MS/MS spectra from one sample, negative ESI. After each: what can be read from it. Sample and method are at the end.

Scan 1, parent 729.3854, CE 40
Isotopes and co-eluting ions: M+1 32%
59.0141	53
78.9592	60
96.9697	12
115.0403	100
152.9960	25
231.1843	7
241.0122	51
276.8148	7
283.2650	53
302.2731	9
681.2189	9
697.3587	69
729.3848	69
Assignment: Neutral losses: CH4O to 697.3587. Retention 14.9 min.

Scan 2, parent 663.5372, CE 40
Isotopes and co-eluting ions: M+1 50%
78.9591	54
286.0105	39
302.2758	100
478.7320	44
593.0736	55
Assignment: Ion formula probably C44H71O4-. This ion alone may not settle the call. Some main peaks are unassigned, so the spectrum may be mixed. Retention 15.0 min.

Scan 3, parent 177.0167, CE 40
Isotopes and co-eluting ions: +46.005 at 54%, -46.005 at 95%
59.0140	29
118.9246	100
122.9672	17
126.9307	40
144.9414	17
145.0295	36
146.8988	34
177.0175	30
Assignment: Reads as inorganic or metal-containing ion. Retention 15.0 min.

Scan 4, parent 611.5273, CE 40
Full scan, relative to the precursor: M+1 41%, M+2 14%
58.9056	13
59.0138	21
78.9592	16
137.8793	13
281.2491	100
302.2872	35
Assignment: Peaks explained: 281.2491 C18H33O2-, 59.0138 C2H3O2-. Ion formula probably C37H71O6-. Retention 15.0 min.

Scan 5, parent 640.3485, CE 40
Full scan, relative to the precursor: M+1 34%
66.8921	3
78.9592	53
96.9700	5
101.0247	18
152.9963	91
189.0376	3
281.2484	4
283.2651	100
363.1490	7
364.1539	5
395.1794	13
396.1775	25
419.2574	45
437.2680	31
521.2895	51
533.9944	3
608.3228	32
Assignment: Neutral losses: CH4O to 608.3228, C8H13NO5 to 437.2680. Ion formula probably C29H55NO12P-. Retention 14.9 min.

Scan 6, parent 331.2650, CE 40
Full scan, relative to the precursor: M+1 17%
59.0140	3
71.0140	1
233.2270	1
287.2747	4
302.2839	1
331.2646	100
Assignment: Neutral losses: CO2 to 287.2747. Fragment formulas: 287.2747 C21H35-, 71.0140 C3H3O2-, 59.0140 C2H3O2-. C22H35O2-; most likely C22H36O2 as [M-H]-. No structure assigned. Likely class: Fatty Acyls. Retention 14.9 min.

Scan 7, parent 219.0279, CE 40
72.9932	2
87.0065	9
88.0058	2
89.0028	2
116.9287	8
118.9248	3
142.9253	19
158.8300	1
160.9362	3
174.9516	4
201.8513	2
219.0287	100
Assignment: Reads as inorganic or metal-containing ion. Retention 15.0 min.

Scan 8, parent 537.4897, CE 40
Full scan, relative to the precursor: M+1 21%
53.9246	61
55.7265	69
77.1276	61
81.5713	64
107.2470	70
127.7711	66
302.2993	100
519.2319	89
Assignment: Ion formula probably C34H65O4-. Some main peaks are unassigned, so the spectrum may be mixed. Retention 14.9 min.

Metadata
Organism or sample type: Mus musculus
Instrument: Thermo Q Exactive HF hybrid Orbitrap
Sample metadata: genotype: FMR1 knockout; material: anterior cingulate cortex; chromatography: Reversed phase; Thermo Hypersil GOLD aQ (100 x 2.1mm,1.9um); sample source: Anterior Cingulate Cortex
Project: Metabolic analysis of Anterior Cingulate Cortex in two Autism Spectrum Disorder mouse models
